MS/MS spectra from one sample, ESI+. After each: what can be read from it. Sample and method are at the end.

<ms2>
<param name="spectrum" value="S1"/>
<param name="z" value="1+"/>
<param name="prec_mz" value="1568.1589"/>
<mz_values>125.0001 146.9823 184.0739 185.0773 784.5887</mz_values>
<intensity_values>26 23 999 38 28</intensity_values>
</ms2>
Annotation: [2M+H]+ of PC 36:3, C44H82NO8P. Another ion of the same compound would help confirm this. Estimated probability 0.93. Observed at 9.4 min. CE 27.5.
Peak formulas, by exact mass: 184.0739: C5H15NO4P+

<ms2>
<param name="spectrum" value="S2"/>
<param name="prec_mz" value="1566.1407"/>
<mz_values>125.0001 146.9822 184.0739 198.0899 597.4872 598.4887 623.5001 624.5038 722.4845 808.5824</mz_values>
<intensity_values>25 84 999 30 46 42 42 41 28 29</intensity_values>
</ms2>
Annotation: Best ion formula, uncertain: C86H164N2NaO16P2+. Observed at 9.4 min. CE 27.5.
Peak formulas, by exact mass: 146.9822: C2H5NaO4P+

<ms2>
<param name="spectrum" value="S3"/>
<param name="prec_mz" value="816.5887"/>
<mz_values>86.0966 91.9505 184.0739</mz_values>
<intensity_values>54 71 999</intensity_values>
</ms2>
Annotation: Best ion formula, uncertain: C46H84NNaO7P+. Class: Glycerophospholipids. Estimated probability 0.57. Observed at 9.4 min. CE 27.5.
Peak formulas, by exact mass: 86.0966: C5H12N+

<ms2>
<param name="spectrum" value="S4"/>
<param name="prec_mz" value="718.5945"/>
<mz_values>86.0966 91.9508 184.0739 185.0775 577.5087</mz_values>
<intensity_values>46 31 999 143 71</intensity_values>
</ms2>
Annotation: [M+H]+ of SM 35:1;O2, C40H81N2O6P. What was isolated is the M+1 isotope of that ion. Estimated probability 0.93. Observed at 9.5 min. CE 27.5.

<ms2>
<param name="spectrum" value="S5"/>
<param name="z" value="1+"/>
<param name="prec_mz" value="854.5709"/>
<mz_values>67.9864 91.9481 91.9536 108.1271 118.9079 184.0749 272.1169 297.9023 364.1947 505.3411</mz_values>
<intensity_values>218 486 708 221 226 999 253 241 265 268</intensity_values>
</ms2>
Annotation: Best ion formula, uncertain: C48H82NNaO8P+. A better scan would help confirm this. Much of the strong signal is not assigned to this ion. Observed at 9.5 min. CE 27.5.

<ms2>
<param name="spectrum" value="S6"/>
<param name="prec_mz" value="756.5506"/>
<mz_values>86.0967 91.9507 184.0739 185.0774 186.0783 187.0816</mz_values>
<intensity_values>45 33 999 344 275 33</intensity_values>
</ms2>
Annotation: C42H79NO8P+; most likely C42H78NO8P as [M+H]+. No structure assigned. Class: Glycerophospholipids. A better scan would help confirm this. Estimated probability 0.91. The spectrum may be mixed. Observed at 9.5 min. CE 27.5.
Peak formulas, by exact mass: 184.0739: C5H15NO4P+; 86.0967: C5H12N+

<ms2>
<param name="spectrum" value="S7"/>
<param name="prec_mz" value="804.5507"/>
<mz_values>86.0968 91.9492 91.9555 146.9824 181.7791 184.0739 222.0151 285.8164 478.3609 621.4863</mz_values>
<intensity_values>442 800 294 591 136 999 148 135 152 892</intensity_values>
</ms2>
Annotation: Best ion formula, uncertain: C44H80NNaO8P+. Class: Glycerophospholipids. Estimated probability 0.79. Observed at 9.5 min. CE 27.5.
Peak formulas, by exact mass: 146.9824: C2H5NaO4P+; 86.0968: C5H12N+

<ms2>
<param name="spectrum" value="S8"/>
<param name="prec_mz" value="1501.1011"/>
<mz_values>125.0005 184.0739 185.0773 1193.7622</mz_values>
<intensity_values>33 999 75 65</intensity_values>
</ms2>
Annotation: [2M+NH4]+ of PE 36:3, C41H76NO8P. Another ion of the same compound would help confirm this. Estimated probability 0.91. The spectrum may be mixed. Observed at 9.5 min. CE 27.5.

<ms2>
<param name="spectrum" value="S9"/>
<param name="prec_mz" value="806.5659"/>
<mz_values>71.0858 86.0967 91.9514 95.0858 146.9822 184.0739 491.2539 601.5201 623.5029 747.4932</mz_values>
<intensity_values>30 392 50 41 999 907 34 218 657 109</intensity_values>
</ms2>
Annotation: Best ion formula, uncertain: C44H82NNaO8P+. Estimated probability 0.60. Observed at 9.5 min. CE 27.5.
Peak formulas, by exact mass: 747.4932: C41H73NaO8P+ loss of C3H9N; 146.9822: C2H5NaO4P+; 95.0858: C7H11+; 86.0967: C5H12N+

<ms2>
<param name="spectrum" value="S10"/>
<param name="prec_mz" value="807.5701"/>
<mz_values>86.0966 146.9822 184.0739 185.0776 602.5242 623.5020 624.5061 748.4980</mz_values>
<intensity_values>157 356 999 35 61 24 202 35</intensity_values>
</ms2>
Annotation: Best ion formula, uncertain: C44H82NNaO8P+. Class: Glycerophospholipids. What was isolated is the M+1 isotope of that ion. Estimated probability 0.84. Observed at 9.6 min. CE 27.5.

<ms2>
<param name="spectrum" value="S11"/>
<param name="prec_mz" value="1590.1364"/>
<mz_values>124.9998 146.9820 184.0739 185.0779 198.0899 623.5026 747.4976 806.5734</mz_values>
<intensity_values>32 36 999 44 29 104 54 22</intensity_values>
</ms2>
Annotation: Tentatively the lipid PC O-36:4;O (C44H82NO8P, [2M+Na]+). Another ion of the same compound would help confirm this. Estimated probability 0.64. Observed at 9.6 min. CE 27.5.

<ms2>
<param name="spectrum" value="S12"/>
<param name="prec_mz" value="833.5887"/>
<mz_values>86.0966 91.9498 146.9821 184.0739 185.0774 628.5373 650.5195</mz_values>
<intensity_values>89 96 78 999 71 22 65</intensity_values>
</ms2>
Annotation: Likely the lipid PC 40:7 (C48H82NO8P, [M+H]+). What was isolated is the M+1 isotope of that ion. Estimated probability 0.86. Observed at 9.6 min. CE 27.5.

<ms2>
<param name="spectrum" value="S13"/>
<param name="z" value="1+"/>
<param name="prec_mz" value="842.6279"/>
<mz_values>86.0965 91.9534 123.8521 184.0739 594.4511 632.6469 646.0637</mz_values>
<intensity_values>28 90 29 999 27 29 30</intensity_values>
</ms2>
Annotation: Best ion formula, uncertain: C47H89NO9P+. Observed at 9.6 min. CE 27.5.
Peak formulas, by exact mass: 184.0739: C5H15NO4P+

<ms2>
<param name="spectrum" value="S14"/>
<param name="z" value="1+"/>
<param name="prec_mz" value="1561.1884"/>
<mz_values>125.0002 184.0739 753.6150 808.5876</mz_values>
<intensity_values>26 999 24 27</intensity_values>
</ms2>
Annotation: Best ion formula, uncertain: C86H168N3O16P2+. Observed at 9.6 min. CE 27.5.

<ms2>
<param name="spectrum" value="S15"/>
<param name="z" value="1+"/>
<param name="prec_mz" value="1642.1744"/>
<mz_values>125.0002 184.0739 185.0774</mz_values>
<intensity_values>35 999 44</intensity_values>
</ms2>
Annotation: Likely the lipid PC 38:4 (C46H84NO8P, [2M+Na]+). Another ion of the same compound would help confirm this. Estimated probability 0.86. Observed at 9.6 min. CE 27.5.

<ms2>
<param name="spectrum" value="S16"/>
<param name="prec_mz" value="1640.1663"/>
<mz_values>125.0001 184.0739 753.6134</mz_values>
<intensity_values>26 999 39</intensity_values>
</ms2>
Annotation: Best ion formula, uncertain: C94H165N2O16P2+. Observed at 9.6 min. CE 27.5.
Peak formulas, by exact mass: 184.0739: C5H15NO4P+

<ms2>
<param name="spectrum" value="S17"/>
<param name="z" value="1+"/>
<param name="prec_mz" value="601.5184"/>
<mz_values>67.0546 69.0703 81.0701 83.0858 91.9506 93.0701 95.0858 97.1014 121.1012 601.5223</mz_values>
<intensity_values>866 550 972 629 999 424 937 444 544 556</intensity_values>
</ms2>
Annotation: The ion is C39H69O4+. Class: Glycerolipids. Estimated probability 0.99. Observed at 9.7 min. CE 27.5.
Peak formulas, by exact mass: 601.5223: precursor; 121.1012: C9H13+; 97.1014: C7H13+; 95.0858: C7H11+; 93.0701: C7H9+; 83.0858: C6H11+; 81.0701: C6H9+; 69.0703: C5H9+; 67.0546: C5H7+

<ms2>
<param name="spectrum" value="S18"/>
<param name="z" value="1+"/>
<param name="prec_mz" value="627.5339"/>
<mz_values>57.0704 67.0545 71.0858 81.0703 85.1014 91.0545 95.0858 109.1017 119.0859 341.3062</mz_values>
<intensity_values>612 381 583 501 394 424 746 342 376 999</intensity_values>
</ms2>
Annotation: Best ion formula, uncertain: C41H71O4+. Estimated probability 0.51. Observed at 9.8 min. CE 27.5.
Peak formulas, by exact mass: 341.3062: C21H41O3+; 119.0859: C9H11+; 109.1017: C8H13+; 95.0858: C7H11+; 91.0545: C7H7+; 85.1014: C6H13+; 81.0703: C6H9+; 71.0858: C5H11+; 67.0545: C5H7+; 57.0704: C4H9+

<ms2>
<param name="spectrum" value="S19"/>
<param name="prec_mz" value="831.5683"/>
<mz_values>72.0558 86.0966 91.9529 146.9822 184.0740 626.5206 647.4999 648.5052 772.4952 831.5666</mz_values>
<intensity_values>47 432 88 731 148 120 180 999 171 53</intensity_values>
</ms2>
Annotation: Precursor loses C3H9N to 772.4952. By mass alone: 86.0966 C5H12N+. Observed at 9.8 min. CE 27.5.

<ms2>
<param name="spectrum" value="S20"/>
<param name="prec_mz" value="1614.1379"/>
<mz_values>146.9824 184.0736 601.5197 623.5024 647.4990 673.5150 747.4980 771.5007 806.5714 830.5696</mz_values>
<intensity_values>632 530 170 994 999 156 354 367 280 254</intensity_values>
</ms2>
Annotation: The ion is C90H164N2NaO16P2+. Another ion of the same compound would help confirm this. Much of the strong signal is not assigned to this ion. Observed at 9.8 min. CE 27.5.

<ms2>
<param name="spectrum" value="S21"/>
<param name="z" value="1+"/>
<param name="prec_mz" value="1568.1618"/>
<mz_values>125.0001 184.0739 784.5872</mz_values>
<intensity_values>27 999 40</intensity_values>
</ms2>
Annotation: Likely the lipid PC 36:3 (C44H82NO8P, [2M+H]+). Another ion of the same compound would help confirm this. Estimated probability 0.78. Observed at 9.8 min. CE 27.5.
Peak formulas, by exact mass: 184.0739: C5H15NO4P+

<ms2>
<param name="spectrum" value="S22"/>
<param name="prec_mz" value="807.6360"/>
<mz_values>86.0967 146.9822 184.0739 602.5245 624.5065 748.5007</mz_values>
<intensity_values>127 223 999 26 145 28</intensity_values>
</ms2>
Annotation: Tentatively the lipid SM 42:5;O2 (C47H87N2O6P, [M+H]+). Estimated probability 0.69. The spectrum may be mixed. Observed at 9.9 min. CE 27.5.
Peak formulas, by exact mass: 184.0739: C5H15NO4P+; 86.0967: C5H12N+

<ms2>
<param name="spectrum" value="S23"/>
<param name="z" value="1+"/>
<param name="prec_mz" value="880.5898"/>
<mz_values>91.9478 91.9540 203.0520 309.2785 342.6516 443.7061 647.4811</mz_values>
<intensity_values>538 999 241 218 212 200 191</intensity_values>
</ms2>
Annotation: Best ion formula, uncertain: C45H87NO13P+. A better scan would help confirm this. Much of the strong signal is not assigned to this ion. Observed at 9.9 min. CE 27.5.

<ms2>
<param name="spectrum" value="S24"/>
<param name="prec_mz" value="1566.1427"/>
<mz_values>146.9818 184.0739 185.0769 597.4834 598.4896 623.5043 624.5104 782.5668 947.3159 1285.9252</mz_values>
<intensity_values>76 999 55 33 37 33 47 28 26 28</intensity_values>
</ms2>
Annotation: Best ion formula, uncertain: C86H164N2NaO16P2+. Observed at 9.9 min. CE 27.5.

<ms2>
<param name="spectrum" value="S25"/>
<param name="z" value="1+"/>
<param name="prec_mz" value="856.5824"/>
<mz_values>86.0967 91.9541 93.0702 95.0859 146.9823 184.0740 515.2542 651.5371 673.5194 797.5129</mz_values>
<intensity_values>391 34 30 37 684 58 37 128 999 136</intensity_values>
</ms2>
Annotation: C48H84NNaO8P+; most likely C48H84NO8P as [M+Na]+. No structure assigned. Class: Glycerophospholipids. Estimated probability 0.88. Observed at 9.9 min. CE 27.5.
Peak formulas, by exact mass: 797.5129: C45H75NaO8P+ loss of C3H9N; 146.9823: C2H5NaO4P+; 86.0967: C5H12N+

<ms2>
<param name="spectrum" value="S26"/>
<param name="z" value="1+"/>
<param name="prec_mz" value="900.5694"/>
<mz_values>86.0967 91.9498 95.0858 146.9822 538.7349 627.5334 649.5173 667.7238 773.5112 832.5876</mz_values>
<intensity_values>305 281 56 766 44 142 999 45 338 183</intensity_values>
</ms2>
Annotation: By mass alone: 95.0858 C7H11+, 86.0967 C5H12N+. Observed at 9.9 min. CE 27.5.

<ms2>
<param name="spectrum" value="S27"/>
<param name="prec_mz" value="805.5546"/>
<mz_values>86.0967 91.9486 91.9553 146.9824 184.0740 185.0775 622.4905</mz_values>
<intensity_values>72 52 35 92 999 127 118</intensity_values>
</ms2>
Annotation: Likely the lipid PC 38:7 (C46H78NO8P, [M+H]+). What was isolated is the M+1 isotope of that ion. Estimated probability 0.88. The spectrum may be mixed. Observed at 9.9 min. CE 27.5.

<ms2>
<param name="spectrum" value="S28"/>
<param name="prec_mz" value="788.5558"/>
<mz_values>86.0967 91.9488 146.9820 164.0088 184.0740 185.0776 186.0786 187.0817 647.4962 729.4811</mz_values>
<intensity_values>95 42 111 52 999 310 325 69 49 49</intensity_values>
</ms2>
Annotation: The ion is C44H80NNaO7P+. A better scan would help confirm this. Estimated probability 0.91. The spectrum may be mixed. Observed at 9.9 min. CE 27.5.
Peak formulas, by exact mass: 729.4811: C41H71NaO7P+ loss of C3H9N; 164.0088: C2H8NNaO4P+; 146.9820: C2H5NaO4P+; 86.0967: C5H12N+

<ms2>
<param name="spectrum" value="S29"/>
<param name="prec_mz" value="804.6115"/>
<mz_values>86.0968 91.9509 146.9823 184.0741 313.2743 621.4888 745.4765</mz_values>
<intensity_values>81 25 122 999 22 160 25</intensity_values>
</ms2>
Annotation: Best ion formula, uncertain: C44H87NO9P+. Class: Glycerophospholipids. A better scan would help confirm this. Estimated probability 0.79. Observed at 10.0 min. CE 27.5.
Peak formulas, by exact mass: 621.4888: C34H70O7P+; 184.0741: C5H15NO4P+; 86.0968: C5H12N+

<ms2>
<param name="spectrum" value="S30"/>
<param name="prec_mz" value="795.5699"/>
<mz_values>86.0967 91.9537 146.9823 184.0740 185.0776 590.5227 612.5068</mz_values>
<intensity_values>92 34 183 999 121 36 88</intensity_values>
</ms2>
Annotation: Best ion formula, uncertain: C45H81NO8P+. Observed at 10.0 min. CE 27.5.

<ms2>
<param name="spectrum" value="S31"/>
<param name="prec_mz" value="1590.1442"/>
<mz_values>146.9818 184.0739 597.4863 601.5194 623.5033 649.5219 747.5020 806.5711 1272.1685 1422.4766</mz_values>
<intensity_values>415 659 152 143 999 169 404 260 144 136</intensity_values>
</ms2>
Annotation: The ion is C88H164N2NaO16P2+. Another ion of the same compound would help confirm this. Much of the strong signal is not assigned to this ion. Observed at 10.0 min. CE 27.5.

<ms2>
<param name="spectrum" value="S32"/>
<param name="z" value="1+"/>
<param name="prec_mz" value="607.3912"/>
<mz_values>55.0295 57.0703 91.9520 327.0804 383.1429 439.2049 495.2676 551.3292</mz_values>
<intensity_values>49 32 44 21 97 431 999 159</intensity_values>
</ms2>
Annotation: C38H56O4P+; most likely C38H55O4P as [M+H]+. No structure assigned. Class: Organic phosphoric acids and derivatives. Estimated probability 0.88. Observed at 10.0 min. CE 27.5.
Possible structures for C38H55O4P [M+H]+ (probability): CC(C)(C)c1ccc(OP(=O)(Oc2ccc(C(C)(C)C)cc2C(C)(C)C)Oc2ccc(C(C)(C)C)cc2C(C)(C)C)cc1 (in silico), p=0.16; (2-tert-butylphenyl) bis(2,4-ditert-butylphenyl) phosphate, CC(C)(C)c1ccc(OP(=O)(Oc2ccccc2C(C)(C)C)Oc2ccc(C(C)(C)C)cc2C(C)(C)C)c(C(C)(C)C)c1, p=0.04; not listed, p=0.80
Peak formulas, by exact mass: 551.3292: C34H48O4P+ loss of C4H8; 495.2676: C30H40O4P+; 439.2049: C26H32O4P+; 383.1429: C22H24O4P+

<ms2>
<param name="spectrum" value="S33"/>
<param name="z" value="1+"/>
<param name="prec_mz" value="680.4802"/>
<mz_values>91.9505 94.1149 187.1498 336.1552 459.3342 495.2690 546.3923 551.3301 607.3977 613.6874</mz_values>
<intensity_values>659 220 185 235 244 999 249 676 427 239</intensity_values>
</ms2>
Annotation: Best ion formula, uncertain: C42H67NO4P+. Estimated probability 0.69. Observed at 10.0 min. CE 27.5.
Peak formulas, by exact mass: 607.3977: C38H56O4P+ loss of C4H11N; 551.3301: C34H48O4P+; 495.2690: C30H40O4P+; 187.1498: C14H19+

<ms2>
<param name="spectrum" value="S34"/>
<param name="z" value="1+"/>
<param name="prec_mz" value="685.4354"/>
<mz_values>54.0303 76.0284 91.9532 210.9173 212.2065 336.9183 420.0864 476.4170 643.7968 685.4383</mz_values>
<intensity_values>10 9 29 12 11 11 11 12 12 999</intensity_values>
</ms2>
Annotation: Best ion formula, uncertain: C42H63NaO4P+. Another ion of the same compound would help confirm this. Observed at 10.0 min. CE 27.5.

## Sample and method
Species: Mus musculus
MS platform: Thermo Q Exactive Orbitrap
Medium: linoleic acid-enriched diet
Treatment: dimethyl fumarate
Material: blood plasma
Sample metadata: diet: LA; sample source: Plasma; chromatography: Reversed phase; Thermo Acclaim C30 (150 x 2.1mm,3um)
Study: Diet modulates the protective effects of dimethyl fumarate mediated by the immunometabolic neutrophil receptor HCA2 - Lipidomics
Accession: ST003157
